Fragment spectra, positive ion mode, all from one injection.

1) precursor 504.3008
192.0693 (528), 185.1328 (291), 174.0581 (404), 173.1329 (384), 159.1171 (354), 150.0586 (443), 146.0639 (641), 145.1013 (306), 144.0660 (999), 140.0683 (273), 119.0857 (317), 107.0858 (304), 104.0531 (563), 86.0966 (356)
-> C25H46NO7S+; most likely C25H45NO7S as [M+H]+. No structure assigned. RT 3.3 min.
Peak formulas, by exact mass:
192.0693: C7H14NO3S+
185.1328: C14H17+
174.0581: C7H12NO2S+
173.1329: C13H17+
159.1171: C12H15+
150.0586: C5H12NO2S+
146.0639: C6H12NOS+
145.1013: C11H13+
144.0660: C6H10NO3+
119.0857: C9H11+
107.0858: C8H11+
104.0531: C4H10NS+
86.0966: C5H12N+

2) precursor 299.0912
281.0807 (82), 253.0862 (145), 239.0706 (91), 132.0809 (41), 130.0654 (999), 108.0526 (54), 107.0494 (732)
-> C17H15O5+; most likely C17H14O5 as [M+H]+. No structure assigned. Much of the strong signal is not assigned to this ion. RT 3.0 min.

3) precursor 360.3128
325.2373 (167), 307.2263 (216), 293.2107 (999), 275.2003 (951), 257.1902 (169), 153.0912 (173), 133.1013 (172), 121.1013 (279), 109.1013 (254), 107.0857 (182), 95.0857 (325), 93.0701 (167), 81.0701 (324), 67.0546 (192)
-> C20H42NO4+; most likely C20H38O4 as [M+NH4]+. No structure assigned. RT 4.3 min.
Peak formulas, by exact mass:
153.0912: C9H13O2+
133.1013: C10H13+
121.1013: C9H13+
109.1013: C8H13+
107.0857: C8H11+
95.0857: C7H11+
93.0701: C7H9+
81.0701: C6H9+
67.0546: C5H7+

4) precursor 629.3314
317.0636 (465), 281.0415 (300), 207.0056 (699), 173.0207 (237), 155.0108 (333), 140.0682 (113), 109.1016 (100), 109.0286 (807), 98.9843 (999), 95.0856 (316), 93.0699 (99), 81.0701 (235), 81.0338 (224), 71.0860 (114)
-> By mass alone: 109.1016 C8H13+, 95.0856 C7H11+, 93.0699 C7H9+, 81.0701 C6H9+, 71.0860 C5H11+. Candidate ion formulas, none certain: C28H54O13P+ 0.26. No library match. RT 5.2 min.

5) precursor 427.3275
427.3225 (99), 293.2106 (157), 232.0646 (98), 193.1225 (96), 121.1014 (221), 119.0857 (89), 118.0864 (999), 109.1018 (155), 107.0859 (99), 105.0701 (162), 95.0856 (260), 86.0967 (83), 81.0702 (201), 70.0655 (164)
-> By mass alone: 121.1014 C9H13+, 119.0857 C9H11+, 118.0864 C5H12NO2+, 109.1018 C8H13+, 107.0859 C8H11+, 105.0701 C8H9+, 95.0856 C7H11+, 86.0967 C5H12N+, 81.0702 C6H9+, 70.0655 C4H8N+. Commonly read as 70.0655 (proline immonium), though other structures fit. Candidate ion formulas, none certain: C22H43N4O4+ 0.19. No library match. RT 3.5 min.

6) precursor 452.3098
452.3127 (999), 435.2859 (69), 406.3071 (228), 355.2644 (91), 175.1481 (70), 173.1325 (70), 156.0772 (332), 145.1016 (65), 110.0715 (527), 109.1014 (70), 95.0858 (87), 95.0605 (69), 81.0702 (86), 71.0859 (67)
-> Tentative composition C24H42N3O5+. A better scan would help confirm this. RT 3.7 min.
Peak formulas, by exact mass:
452.3127: C24H42N3O5+ precursor
435.2859: C24H39N2O5+ loss of NH3
406.3071: C23H40N3O3+ loss of CH2O2
355.2644: C22H33N3O+•
175.1481: C13H19+
173.1325: C13H17+
156.0772: C6H10N3O2+
145.1016: C11H13+
110.0715: C5H8N3+
109.1014: C8H13+
95.0858: C7H11+
95.0605: C5H7N2+
81.0702: C6H9+
71.0859: C5H11+

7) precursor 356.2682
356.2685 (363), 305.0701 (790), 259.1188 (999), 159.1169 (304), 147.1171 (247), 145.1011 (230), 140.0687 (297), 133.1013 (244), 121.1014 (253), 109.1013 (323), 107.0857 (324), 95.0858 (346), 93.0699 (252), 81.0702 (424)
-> By mass alone: 159.1169 C12H15+, 147.1171 C11H15+, 145.1011 C11H13+, 133.1013 C10H13+, 121.1014 C9H13+, 109.1013 C8H13+, 107.0857 C8H11+, 95.0858 C7H11+, 93.0699 C7H9+, 81.0702 C6H9+. Formula: undetermined. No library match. RT 3.6 min.

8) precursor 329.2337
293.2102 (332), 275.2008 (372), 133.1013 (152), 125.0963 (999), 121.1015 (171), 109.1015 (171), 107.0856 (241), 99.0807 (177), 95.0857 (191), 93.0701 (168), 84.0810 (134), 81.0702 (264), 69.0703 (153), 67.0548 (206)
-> Precursor loses 3 H2O to 275.2008. By mass alone: 121.1015 C9H13+, 109.1015 C8H13+, 107.0856 C8H11+, 95.0857 C7H11+, 93.0701 C7H9+, 84.0810 C5H10N+, 81.0702 C6H9+, 69.0703 C5H9+, 67.0548 C5H7+. Formula: undetermined. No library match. RT 3.1 min.

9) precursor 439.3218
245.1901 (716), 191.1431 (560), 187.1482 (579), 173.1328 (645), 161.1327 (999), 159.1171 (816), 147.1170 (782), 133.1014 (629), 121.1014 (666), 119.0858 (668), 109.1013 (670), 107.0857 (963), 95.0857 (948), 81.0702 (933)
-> By mass alone: 173.1328 C13H17+, 161.1327 C12H17+, 159.1171 C12H15+, 147.1170 C11H15+, 133.1014 C10H13+, 121.1014 C9H13+, 119.0858 C9H11+, 109.1013 C8H13+, 107.0857 C8H11+, 95.0857 C7H11+, 81.0702 C6H9+. Formula: undetermined. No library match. RT 4.1 min.

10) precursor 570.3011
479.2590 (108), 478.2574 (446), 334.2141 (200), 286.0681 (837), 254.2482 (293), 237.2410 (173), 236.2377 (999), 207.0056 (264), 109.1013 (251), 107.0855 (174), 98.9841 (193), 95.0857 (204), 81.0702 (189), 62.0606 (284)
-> By mass alone: 109.1013 C8H13+, 107.0855 C8H11+, 95.0857 C7H11+, 81.0702 C6H9+, 62.0606 C2H8NO+. Formula: undetermined. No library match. RT 4.7 min.

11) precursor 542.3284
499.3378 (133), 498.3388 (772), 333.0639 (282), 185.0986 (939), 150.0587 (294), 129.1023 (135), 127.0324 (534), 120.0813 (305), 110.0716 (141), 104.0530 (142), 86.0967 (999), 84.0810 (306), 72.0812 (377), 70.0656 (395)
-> Precursor loses CO2 to 498.3388. By mass alone: 120.0813 C8H10N+, 86.0967 C5H12N+, 84.0810 C5H10N+, 72.0812 C4H10N+, 70.0656 C4H8N+. Commonly read as 120.0813 (phenylalanine immonium), 86.0967 (leucine or isoleucine immonium), 84.0810 (lysine or pipecolate immonium), though other structures fit. Formula: undetermined. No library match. RT 3.1 min.

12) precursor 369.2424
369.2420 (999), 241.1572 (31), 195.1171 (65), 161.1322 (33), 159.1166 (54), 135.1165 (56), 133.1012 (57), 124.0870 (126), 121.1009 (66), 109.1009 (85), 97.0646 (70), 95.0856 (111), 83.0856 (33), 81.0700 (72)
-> Tentative composition C24H33O3+. RT 5.1 min.
Peak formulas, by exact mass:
369.2420: C24H33O3+ precursor
195.1171: C15H15+
161.1322: C12H17+
159.1166: C12H15+
135.1165: C10H15+
133.1012: C10H13+
121.1009: C9H13+
109.1009: C8H13+
97.0646: C6H9O+
95.0856: C7H11+
83.0856: C6H11+
81.0700: C6H9+

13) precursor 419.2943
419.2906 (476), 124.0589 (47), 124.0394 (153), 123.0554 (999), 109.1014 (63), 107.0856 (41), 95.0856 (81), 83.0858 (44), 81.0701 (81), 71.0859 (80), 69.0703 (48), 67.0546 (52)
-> Tentative composition C29H39O2+. Possibly formed in the source. Much of the strong signal is not assigned to this ion. RT 3.8 min.

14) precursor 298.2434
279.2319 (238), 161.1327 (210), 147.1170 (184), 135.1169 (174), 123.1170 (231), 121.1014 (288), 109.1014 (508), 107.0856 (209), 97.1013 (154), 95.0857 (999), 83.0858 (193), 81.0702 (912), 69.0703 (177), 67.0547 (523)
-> By mass alone: 97.1013 C7H13+, 95.0857 C7H11+, 83.0858 C6H11+, 81.0702 C6H9+, 69.0703 C5H9+, 67.0547 C5H7+. Formula: undetermined. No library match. RT 4.2 min.

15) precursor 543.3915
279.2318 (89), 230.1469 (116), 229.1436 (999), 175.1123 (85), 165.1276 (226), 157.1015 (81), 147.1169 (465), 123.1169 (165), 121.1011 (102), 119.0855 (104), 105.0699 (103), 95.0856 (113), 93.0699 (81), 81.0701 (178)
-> Tentative composition C30H55O8+. RT 4.9 min.
Peak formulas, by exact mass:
279.2318: C18H31O2+
229.1436: C12H21O4+
175.1123: C12H15O+
165.1276: C11H17O+
157.1015: C12H13+
147.1169: C11H15+
123.1169: C9H15+
121.1011: C9H13+
119.0855: C9H11+
105.0699: C8H9+
95.0856: C7H11+
93.0699: C7H9+
81.0701: C6H9+

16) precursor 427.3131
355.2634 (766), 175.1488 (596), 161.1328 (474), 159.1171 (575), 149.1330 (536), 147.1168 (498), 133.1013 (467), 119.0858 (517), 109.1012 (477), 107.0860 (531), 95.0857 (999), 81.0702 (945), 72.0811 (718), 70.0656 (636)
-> By mass alone: 161.1328 C12H17+, 159.1171 C12H15+, 149.1330 C11H17+, 147.1168 C11H15+, 133.1013 C10H13+, 119.0858 C9H11+, 109.1012 C8H13+, 107.0860 C8H11+, 95.0857 C7H11+, 81.0702 C6H9+, 72.0811 C4H10N+, 70.0656 C4H8N+. Commonly read as 70.0656 (proline immonium), though other structures fit. Formula: undetermined. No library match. RT 4.4 min.

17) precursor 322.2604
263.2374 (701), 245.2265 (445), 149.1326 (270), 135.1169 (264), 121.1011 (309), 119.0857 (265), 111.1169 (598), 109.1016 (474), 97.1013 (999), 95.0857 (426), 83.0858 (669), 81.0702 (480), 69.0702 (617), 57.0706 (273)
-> By mass alone: 121.1011 C9H13+, 119.0857 C9H11+, 111.1169 C8H15+, 109.1016 C8H13+, 97.1013 C7H13+, 95.0857 C7H11+, 83.0858 C6H11+, 81.0702 C6H9+, 69.0702 C5H9+, 57.0706 C4H9+. Formula: undetermined. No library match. RT 4.5 min.

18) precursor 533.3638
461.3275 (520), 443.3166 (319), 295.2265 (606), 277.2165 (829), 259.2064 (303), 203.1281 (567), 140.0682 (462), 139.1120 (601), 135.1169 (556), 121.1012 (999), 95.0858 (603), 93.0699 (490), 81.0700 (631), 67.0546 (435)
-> By mass alone: 135.1169 C10H15+, 121.1012 C9H13+, 95.0858 C7H11+, 93.0699 C7H9+, 81.0700 C6H9+, 67.0546 C5H7+. Candidate ion formulas, none certain: C35H49O4+ 0.41. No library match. RT 4.6 min.

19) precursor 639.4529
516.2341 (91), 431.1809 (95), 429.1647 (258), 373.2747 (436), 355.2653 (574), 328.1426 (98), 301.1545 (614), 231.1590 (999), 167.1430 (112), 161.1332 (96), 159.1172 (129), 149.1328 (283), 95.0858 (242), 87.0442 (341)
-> By mass alone: 161.1332 C12H17+, 159.1172 C12H15+, 149.1328 C11H17+, 95.0858 C7H11+, 87.0442 C4H7O2+. Formula: undetermined. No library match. RT 4.0 min.

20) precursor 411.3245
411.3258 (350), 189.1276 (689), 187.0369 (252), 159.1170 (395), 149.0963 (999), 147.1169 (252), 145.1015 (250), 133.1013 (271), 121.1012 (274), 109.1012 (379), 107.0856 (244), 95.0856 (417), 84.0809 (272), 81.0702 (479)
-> By mass alone: 159.1170 C12H15+, 147.1169 C11H15+, 145.1015 C11H13+, 133.1013 C10H13+, 121.1012 C9H13+, 109.1012 C8H13+, 107.0856 C8H11+, 95.0856 C7H11+, 84.0809 C5H10N+, 81.0702 C6H9+. Commonly read as 84.0809 (lysine or pipecolate immonium), though other structures fit. Formula: undetermined. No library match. RT 5.1 min.

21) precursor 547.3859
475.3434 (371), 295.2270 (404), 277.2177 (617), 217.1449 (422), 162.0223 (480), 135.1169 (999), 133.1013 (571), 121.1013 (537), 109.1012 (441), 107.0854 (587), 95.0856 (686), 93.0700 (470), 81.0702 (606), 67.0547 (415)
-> By mass alone: 135.1169 C10H15+, 133.1013 C10H13+, 121.1013 C9H13+, 109.1012 C8H13+, 107.0854 C8H11+, 95.0856 C7H11+, 93.0700 C7H9+, 81.0702 C6H9+, 67.0547 C5H7+. Candidate ion formulas, none certain: C29H55O9+ 0.27. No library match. RT 4.8 min.

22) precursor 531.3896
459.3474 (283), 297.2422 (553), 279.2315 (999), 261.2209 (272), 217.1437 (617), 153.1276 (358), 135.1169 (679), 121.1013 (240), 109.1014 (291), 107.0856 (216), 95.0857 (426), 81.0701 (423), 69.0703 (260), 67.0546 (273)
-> C29H55O8+; most likely C29H54O8 as [M+H]+. No structure assigned. RT 5.1 min.
Peak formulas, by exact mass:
459.3474: C29H47O4+ loss of H8O4
297.2422: C18H33O3+
279.2315: C18H31O2+
261.2209: C18H29O+
217.1437: C11H21O4+
153.1276: C10H17O+
135.1169: C10H15+
121.1013: C9H13+
109.1014: C8H13+
107.0856: C8H11+
95.0857: C7H11+
81.0701: C6H9+
69.0703: C5H9+
67.0546: C5H7+

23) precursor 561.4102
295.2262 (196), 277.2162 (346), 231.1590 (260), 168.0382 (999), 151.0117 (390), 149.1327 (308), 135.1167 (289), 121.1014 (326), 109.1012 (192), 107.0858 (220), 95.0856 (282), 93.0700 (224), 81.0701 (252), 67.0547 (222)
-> By mass alone: 149.1327 C11H17+, 135.1167 C10H15+, 121.1014 C9H13+, 109.1012 C8H13+, 107.0858 C8H11+, 95.0856 C7H11+, 93.0700 C7H9+, 81.0701 C6H9+, 67.0547 C5H7+. Formula: undetermined. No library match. RT 5.0 min.

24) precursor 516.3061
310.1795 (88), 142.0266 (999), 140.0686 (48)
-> Tentative composition C26H47NO7P+. A better scan would help confirm this. RT 3.6 min.
Peak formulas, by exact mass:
310.1795: C13H29NO5P+
142.0266: C2H9NO4P+
Structure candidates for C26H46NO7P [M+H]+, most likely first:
AKML C, CC1CCCC=CCCCCCCCCC(O)CC=CC(OP(=O)(O)OCCN)CC=CC(=O)O1, p=11%
something else, p=89%

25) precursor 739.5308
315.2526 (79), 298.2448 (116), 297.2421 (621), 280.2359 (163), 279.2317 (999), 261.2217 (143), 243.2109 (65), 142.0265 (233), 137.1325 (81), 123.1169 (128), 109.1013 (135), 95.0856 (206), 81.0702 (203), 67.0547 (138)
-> By mass alone: 137.1325 C10H17+, 123.1169 C9H15+, 109.1013 C8H13+, 95.0856 C7H11+, 81.0702 C6H9+, 67.0547 C5H7+. Formula: undetermined. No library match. RT 4.0 min.

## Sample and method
Species: Mus musculus
MS platform: Q Exactive
Strain: C57BL/6N
Method: C18 UHPLC, Q Exactive, positive mode
Material: feces
Title: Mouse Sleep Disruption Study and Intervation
